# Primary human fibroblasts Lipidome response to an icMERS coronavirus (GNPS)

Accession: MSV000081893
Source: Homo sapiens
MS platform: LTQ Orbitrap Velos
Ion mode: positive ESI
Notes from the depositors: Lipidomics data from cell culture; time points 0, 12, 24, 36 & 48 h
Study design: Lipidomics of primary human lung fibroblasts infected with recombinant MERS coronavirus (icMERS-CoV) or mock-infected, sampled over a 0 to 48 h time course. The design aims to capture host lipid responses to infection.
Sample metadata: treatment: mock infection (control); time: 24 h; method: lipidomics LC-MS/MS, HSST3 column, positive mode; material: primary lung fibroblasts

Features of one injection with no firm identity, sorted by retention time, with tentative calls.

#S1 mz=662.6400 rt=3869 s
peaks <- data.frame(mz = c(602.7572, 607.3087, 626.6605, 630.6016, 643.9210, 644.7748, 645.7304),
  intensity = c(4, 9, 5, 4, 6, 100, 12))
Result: Composition C43H84NO3+; not identified further. This scan alone may not settle the call.

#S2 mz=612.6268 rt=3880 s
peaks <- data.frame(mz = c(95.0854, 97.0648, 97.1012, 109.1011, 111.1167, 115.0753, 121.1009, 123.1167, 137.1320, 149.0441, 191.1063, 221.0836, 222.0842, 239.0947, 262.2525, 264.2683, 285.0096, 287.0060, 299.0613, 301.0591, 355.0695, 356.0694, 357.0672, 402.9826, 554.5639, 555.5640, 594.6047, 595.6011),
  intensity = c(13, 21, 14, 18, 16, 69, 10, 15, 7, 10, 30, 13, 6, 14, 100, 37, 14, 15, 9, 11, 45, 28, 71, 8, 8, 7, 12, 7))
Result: Small ions: 123.1167 C9H15+, 121.1009 C9H13+, 111.1167 C8H15+, 109.1011 C8H13+, 97.1012 C7H13+, 95.0854 C7H11+.

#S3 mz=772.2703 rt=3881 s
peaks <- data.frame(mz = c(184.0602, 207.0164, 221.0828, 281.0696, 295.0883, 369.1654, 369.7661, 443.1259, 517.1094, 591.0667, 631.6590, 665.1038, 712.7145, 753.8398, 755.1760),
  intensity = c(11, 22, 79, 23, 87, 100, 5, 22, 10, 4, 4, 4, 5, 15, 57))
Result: Reads as siloxane background ion. This scan alone may not settle the call.

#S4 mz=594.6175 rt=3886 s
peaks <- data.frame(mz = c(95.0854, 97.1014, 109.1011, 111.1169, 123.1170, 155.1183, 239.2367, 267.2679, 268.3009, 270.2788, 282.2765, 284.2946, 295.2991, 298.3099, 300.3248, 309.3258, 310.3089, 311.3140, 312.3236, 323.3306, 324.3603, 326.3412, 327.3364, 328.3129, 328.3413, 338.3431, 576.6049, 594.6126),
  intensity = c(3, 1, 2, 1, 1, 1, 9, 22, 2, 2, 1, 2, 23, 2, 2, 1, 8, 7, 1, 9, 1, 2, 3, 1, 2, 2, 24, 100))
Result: Likely formula C39H79NO2 ([M+H]+, ion C39H80NO2+). This scan alone may not settle the call.
Annotated peaks: m/z 95.0854 C7H11+ | m/z 97.1014 C7H13+ | m/z 109.1011 C8H13+ | m/z 111.1169 C8H15+ | m/z 123.1170 C9H15+ | m/z 239.2367 C16H31O+ | m/z 267.2679 C18H35O+ | m/z 268.3009 C18H38N+ | m/z 270.2788 C17H36NO+ | m/z 282.2765 C18H36NO+ | m/z 284.2946 C18H38NO+ | m/z 295.2991 C20H39O+ | m/z 298.3099 C19H40NO+ | m/z 300.3248 C19H42NO+ | m/z 310.3089 C20H40NO+ | m/z 312.3236 C20H42NO+ | m/z 323.3306 C22H43O+ | m/z 324.3603 C22H46N+ | m/z 326.3412 C21H44NO+ | m/z 338.3431 C22H44NO+ | m/z 576.6049 C39H78NO+ loss of H2O | m/z 594.6126 C39H80NO2+ (precursor)

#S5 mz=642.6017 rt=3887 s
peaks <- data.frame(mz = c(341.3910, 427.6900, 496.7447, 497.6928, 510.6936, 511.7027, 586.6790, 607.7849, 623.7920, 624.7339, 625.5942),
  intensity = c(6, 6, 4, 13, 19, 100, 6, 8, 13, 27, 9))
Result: Ion formula probably C39H80NO5+. This scan alone may not settle the call.

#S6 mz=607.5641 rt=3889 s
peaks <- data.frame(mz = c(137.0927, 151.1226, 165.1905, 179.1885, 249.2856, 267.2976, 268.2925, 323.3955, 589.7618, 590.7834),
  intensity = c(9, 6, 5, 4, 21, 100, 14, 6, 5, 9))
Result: Composition C39H75O4+; not identified further. This scan alone may not settle the call.

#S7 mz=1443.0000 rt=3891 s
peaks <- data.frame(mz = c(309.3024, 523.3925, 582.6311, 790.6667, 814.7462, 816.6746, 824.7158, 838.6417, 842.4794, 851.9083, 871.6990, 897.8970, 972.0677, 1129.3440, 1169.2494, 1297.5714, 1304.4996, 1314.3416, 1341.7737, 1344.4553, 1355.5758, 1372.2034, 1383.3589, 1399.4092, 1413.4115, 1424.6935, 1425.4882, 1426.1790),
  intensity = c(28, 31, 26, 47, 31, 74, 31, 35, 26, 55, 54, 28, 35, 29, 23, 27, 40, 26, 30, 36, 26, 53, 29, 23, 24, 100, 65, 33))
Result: Ion formula probably C79H146NO17P2+. This scan alone may not settle the call. Much of the strong signal is not assigned to this ion.

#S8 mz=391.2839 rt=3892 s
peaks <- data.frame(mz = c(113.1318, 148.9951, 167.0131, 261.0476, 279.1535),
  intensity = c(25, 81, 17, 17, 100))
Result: Ion formula probably C24H39O4+. This scan alone may not settle the call. Much of the strong signal is not assigned to this ion.

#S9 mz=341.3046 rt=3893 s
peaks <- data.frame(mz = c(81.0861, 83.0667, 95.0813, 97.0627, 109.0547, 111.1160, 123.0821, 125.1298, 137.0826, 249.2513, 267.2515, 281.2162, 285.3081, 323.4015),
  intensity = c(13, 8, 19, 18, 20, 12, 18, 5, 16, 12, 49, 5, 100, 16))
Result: Composition C21H41O3+; not identified further. This scan alone may not settle the call.

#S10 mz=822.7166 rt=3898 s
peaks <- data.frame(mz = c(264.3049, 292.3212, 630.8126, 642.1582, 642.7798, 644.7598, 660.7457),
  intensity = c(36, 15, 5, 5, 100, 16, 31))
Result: Composition C50H96NO7+; not identified further. This scan alone may not settle the call. Much of the strong signal is not assigned to this ion.

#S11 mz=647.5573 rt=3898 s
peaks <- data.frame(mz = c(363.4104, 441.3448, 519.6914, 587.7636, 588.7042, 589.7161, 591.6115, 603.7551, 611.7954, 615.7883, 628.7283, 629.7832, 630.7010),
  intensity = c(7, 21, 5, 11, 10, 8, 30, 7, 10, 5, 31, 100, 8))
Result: Ion formula probably C39H76NaO5+. Another ion of the same compound would help confirm this.

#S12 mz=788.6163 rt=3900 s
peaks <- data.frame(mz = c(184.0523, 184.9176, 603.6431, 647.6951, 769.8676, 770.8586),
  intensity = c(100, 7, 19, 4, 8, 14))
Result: Tentatively the lipid PC 36:1 (C44H86NO8P, [M+H]+). This scan alone may not settle the call.
Annotated peaks: m/z 603.6431 C42H83O+

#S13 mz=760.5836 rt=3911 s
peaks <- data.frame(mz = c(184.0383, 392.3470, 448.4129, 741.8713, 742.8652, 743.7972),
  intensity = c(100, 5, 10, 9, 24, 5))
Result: Tentatively the lipid PC 34:1 (C42H82NO8P, [M+H]+). This scan alone may not settle the call.
Annotated peaks: m/z 448.4129 C29H54NO2+

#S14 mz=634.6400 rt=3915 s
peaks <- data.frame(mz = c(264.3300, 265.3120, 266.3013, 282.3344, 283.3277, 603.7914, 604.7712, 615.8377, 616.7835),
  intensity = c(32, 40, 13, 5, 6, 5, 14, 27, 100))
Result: Reads as inorganic or metal-containing ion.

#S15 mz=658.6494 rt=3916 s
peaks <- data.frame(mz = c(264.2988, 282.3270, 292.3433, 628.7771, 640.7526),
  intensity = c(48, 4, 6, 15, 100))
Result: Composition C44H84NO2+; not identified further. This scan alone may not settle the call. Much of the strong signal is not assigned to this ion.

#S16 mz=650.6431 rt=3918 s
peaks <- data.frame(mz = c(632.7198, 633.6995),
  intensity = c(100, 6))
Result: Ion formula probably C42H84NO3+. Much of the strong signal is not assigned to this ion.

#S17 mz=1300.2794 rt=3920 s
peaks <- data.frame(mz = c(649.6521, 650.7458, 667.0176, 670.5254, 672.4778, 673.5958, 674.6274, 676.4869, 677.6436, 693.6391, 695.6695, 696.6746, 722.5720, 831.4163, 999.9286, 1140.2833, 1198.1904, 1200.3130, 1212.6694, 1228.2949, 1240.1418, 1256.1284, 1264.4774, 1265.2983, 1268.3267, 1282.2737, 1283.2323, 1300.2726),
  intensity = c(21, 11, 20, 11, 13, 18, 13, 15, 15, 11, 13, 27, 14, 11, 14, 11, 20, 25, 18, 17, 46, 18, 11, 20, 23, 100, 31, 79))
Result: Ion formula probably C84H167N2O6+. Another ion of the same compound would help confirm this. Much of the strong signal is not assigned to this ion.

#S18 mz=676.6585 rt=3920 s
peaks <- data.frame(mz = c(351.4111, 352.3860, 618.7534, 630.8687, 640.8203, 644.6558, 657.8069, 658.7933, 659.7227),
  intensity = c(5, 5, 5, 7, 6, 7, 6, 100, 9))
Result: Composition C44H86NO3+; not identified further. This scan alone may not settle the call.

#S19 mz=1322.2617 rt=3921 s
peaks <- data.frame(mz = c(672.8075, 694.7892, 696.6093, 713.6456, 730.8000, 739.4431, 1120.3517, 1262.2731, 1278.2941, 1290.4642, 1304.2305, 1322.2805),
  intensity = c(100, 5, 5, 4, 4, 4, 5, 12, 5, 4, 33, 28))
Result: Ion formula probably C84H166N2NaO6+. Another ion of the same compound would help confirm this. Much of the strong signal is not assigned to this ion.
